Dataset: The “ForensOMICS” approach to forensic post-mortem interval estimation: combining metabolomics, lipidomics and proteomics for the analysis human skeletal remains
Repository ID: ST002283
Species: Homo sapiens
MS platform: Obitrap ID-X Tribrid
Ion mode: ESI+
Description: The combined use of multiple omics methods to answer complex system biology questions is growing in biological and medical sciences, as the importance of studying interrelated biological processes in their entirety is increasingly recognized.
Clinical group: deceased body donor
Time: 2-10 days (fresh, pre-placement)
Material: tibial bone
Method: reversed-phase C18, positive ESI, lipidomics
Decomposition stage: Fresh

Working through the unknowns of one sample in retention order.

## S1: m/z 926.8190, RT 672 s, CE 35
**above 33% of base peak** 311.238 [C22H31O+], 563.541 [C37H71O3+], 609.525 [C41H69O3+], 891.779 [C59H103O5+ (H2O + NH3 lost)]
**8-33%** 95.085 [C7H11+], 97.101 [C7H13+], 99.136, 102.978, 105.887, 117.070 [C9H9+], 131.086 [C10H11+], 149.132 [C11H17+], 157.101 [C12H13+], 197.823, 199.148 [C15H19+], 213.164 [C16H21+], 236.810, 293.227 [C22H29+], 348.213, 446.858, 592.072, 642.513
Call: Ion formula probably C59H108NO6+. The spectrum may be mixed.

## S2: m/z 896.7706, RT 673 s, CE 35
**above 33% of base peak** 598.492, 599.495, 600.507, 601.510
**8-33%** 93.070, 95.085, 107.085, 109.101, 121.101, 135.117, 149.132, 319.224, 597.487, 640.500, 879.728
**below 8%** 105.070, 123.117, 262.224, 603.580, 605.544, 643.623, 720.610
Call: Ion formula probably C57H102NO6+.

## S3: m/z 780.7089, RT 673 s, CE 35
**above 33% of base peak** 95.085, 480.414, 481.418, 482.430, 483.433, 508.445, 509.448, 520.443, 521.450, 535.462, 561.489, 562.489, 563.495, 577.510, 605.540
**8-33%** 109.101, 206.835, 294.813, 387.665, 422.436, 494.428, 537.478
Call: Ion formula probably C48H94NO6+.

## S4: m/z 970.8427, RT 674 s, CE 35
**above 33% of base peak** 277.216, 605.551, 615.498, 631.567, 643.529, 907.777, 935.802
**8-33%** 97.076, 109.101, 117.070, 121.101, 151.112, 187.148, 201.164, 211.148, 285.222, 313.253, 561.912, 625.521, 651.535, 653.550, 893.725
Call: Precursor loses H2O + NH3 to 935.802. Small ions: 151.112 C10H15O+, 121.101 C9H13+, 117.070 C9H9+, 109.101 C8H13+, 97.076 C5H9N2+.

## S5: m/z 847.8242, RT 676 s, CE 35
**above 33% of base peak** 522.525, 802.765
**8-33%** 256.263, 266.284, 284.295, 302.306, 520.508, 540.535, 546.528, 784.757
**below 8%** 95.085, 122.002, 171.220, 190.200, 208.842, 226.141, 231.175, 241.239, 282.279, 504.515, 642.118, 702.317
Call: Precursor loses C2H7N to 802.765. Small ions: 95.085 C7H11+. The spectrum may be mixed.

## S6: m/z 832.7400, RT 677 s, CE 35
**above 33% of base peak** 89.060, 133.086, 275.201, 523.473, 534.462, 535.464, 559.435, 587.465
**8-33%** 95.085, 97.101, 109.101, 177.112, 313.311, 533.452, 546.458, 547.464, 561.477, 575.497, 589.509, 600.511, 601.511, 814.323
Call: Ion formula probably C52H98NO6+.

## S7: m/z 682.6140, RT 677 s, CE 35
**above 33% of base peak** 89.060, 133.086, 369.352 [C27H45+]
**8-33%** 83.085 [C6H11+], 87.044 [C4H7O2+], 95.085 [C7H11+], 109.101 [C8H13+], 135.117 [C10H15+], 147.117 [C11H15+], 161.133 [C12H17+], 165.164 [C12H21+], 175.148 [C13H19+], 177.112, 199.125, 203.179 [C15H23+], 245.762, 367.337 [C27H43+], 496.273, 498.915, 609.400, 665.459
**below 8%** 81.070 [C6H9+]
Call: Probably CE 18:2;O, C45H76O3, as [M+NH4]+. (p = 0.83) The spectrum may be mixed.

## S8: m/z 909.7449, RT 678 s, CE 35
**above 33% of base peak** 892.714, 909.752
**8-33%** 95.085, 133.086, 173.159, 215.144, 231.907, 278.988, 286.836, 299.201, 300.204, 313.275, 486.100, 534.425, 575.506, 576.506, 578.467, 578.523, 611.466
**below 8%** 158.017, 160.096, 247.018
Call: Small ions: 133.086 C6H13O3+, 95.085 C7H11+. Often a marker: 133.086 (polyethylene glycol unit); isomers are possible.

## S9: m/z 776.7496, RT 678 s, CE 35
**above 33% of base peak** 264.269 [C18H34N+]
**8-33%** 89.060, 133.086, 177.112, 502.499 [C34H64NO+], 520.509 [C34H66NO2+], 591.359, 758.739 [C50H96NO3+ (H2O lost)]
**below 8%** 87.044, 114.073, 178.812, 196.160, 224.170, 256.264 [C16H34NO+], 280.263, 282.279, 284.295 [C18H38NO+], 522.525 [C34H68NO2+], 546.753, 696.911, 716.030, 759.547
Call: Tentatively CCCCCCCCCCCCCC=CC(O)C(COC(=O)CCCCCCCCCCCCCCC)NC(=O)CCCCCCCCCCCCCCC or a related isomer (C50H97NO4, [M+H]+). Class: Fatty Acyls. (p = 0.53) The spectrum may be mixed.
Chance of each structure for C50H97NO4 [M+H]+: 0.53 CCCCCCCCCCCCCC=CC(O)C(COC(=O)CCCCCCCCCCCCCCC)NC(=O)CCCCCCCCCCCCCCC; 0.04 CCCCCCCCCCCCCC=CC(O)C(CO)N(C(=O)CCCCCCCCCCCCCCC)C(=O)CCCCCCCCCCCCCCC; 0.43 other

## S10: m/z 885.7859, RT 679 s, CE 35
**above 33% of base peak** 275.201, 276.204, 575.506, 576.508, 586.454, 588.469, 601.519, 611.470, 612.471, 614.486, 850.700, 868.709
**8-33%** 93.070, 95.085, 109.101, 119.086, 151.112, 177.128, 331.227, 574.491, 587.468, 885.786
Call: Small ions: 151.112 C10H15O+, 119.086 C9H11+, 109.101 C8H13+, 95.085 C7H11+, 93.070 C7H9+. The spectrum may be mixed.

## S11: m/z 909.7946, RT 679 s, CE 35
**above 33% of base peak** 133.086, 299.201 [C20H27O2+], 300.205, 575.503 [C37H67O4+], 576.510 [C37H68O4+•], 577.520 [C37H69O4+], 892.708
**8-33%** 93.085, 95.085 [C7H11+], 115.038 [C5H7O3+], 177.112, 373.451, 407.788, 487.675, 591.901, 614.332
Call: Ion formula probably C59H105O6+.

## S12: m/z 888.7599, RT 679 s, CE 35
**above 33% of base peak** 133.086, 221.139, 332.120, 384.164, 574.400, 575.504 [C37H67O4+], 577.516 [C35H70NaO4+], 589.484, 615.496 [C37H68NaO5+], 654.711
**8-33%** 95.085 [C7H11+], 101.995, 103.131, 107.965, 117.018 [C4H5O4+], 126.836, 147.027 [C3H8NaO5+]
Call: Ion formula probably C53H103NNaO7+. Another ion of the same compound would help confirm this. (p = 0.63) The spectrum may be mixed.

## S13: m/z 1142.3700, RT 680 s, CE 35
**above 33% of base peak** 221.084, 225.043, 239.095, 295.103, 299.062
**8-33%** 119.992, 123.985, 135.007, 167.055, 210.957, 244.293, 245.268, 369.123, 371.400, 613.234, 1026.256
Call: Reads as siloxane background ion. (p = 0.95)

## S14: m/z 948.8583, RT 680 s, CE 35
**above 33% of base peak** 493.390 [C30H53O5+], 601.520, 603.535 [C39H71O4+], 605.551 [C39H73O4+]
**8-33%** 95.085 [C7H11+], 97.101 [C7H13+], 107.085 [C8H11+], 109.101 [C8H13+], 121.101 [C9H13+], 133.086, 135.117 [C10H15+], 177.112, 261.221 [C18H29O+], 263.237 [C18H31O+], 265.253 [C18H33O+], 339.290 [C21H39O3+], 465.394 [C29H53O4+], 491.375, 503.411, 507.368 [C30H51O6+]
**below 8%** 123.117 [C9H15+], 885.792 [C57H105O6+ (C2H9NO lost)]
Call: Ion formula probably C59H114NO7+. (p = 0.68)

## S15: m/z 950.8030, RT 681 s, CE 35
**above 33% of base peak** 95.085 [C7H11+], 493.390 [C30H53O5+], 521.421, 577.519 [C37H69O4+], 591.497 [C37H67O5+], 601.519 [C39H69O4+], 602.524 [C39H70O4+•], 603.531, 605.547, 607.560, 617.515 [C39H69O5+]
**8-33%** 97.101 [C7H13+], 109.101 [C8H13+], 121.101 [C9H13+], 241.937, 450.984, 494.395 [C30H54O5+•], 495.398 [C37H51+], 503.409 [C32H55O4+], 606.556, 628.509, 822.667
Call: Ion formula probably C57H108NO9+. A better scan would help confirm this. (p = 0.75)

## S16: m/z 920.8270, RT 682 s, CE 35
**above 33% of base peak** 601.520, 603.535 [C39H71O4+], 605.551 [C39H73O4+]
**8-33%** 93.070 [C7H9+], 95.085 [C7H11+], 109.101 [C8H13+], 263.237 [C18H31O+], 341.306 [C21H41O3+], 597.489, 599.503, 623.504, 625.520, 885.790 [C57H105O6+ (H2O + NH3 lost)]
**below 8%** 97.101 [C7H13+], 121.101 [C9H13+], 123.117 [C9H15+], 135.117 [C10H15+], 149.132 [C11H17+], 245.226 [C18H29+], 261.221 [C18H29O+], 339.289 [C21H39O3+], 607.564 [C39H75O4+]
Call: Ion formula C57H110NO7+; adduct and structure open. Class: Glycerolipids. (p = 0.92)

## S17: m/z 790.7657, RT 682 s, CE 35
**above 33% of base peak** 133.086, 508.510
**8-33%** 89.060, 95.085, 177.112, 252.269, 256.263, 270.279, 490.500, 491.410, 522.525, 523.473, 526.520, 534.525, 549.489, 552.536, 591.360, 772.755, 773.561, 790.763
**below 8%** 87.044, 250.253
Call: Small ions: 133.086 C6H13O3+, 95.085 C7H11+, 89.060 C4H9O2+, 87.044 C4H7O2+. Often a marker: 133.086 (polyethylene glycol unit), 89.060 (polyethylene glycol unit); isomers are possible. The spectrum may be mixed.

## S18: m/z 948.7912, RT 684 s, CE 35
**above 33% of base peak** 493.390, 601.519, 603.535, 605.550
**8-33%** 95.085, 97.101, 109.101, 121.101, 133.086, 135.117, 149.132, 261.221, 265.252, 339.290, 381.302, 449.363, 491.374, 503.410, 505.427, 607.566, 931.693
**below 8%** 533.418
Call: Ion formula probably C61H104NO6+. The spectrum may be mixed.

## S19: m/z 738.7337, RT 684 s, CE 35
**above 33% of base peak** 720.723 [C47H94NO3+ (H2O lost)], 738.734 [precursor]
**8-33%** 124.980, 137.019, 165.164 [C12H21+], 320.330 [C22H42N+], 337.135, 348.713, 373.324, 384.936, 411.790, 702.714 [C47H92NO2+ (2 H2O lost)]
**below 8%** 99.122, 125.108
Call: Probably Cer 47:0;O3, C47H95NO4, as [M+H]+. (p = 0.73)

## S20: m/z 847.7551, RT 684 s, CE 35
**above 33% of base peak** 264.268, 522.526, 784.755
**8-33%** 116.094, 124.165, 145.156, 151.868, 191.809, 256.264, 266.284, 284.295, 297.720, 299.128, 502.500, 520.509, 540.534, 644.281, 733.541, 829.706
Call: Ion formula probably C53H100NO6+. Class: Glycerolipids. The selected precursor is its M+1 isotope peak. (p = 0.76)

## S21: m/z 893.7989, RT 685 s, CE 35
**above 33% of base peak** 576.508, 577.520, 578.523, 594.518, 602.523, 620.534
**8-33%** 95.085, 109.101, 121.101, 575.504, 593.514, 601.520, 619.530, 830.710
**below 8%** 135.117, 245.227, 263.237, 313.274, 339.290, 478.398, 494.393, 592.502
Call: Ion formula C55H106NO7+; adduct and structure open. The selected precursor is its M+1 isotope peak.

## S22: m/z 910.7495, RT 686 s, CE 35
**above 33% of base peak** 273.185 [C18H25O2+], 603.535 [C39H71O4+], 611.467 [C39H63O5+], 893.722 [C57H97O7+ (NH3 lost)]
**8-33%** 95.085 [C7H11+], 109.065 [C7H9O+], 161.096 [C11H13O+], 329.211 [C21H29O3+], 875.712 [C57H95O6+ (H2O + NH3 lost)]
**below 8%** 93.070 [C7H9+], 109.101 [C8H13+], 121.101 [C9H13+], 135.080 [C9H11O+], 159.080 [C11H11O+], 217.159 [C15H21O+], 245.190 [C17H25O+], 255.174 [C18H23O+], 275.201 [C18H27O2+], 339.290 [C21H39O3+], 601.519 [C39H69O4+], 613.483 [C39H65O5+], 629.478 [C39H65O6+]
Call: Ion formula probably C57H100NO7+.
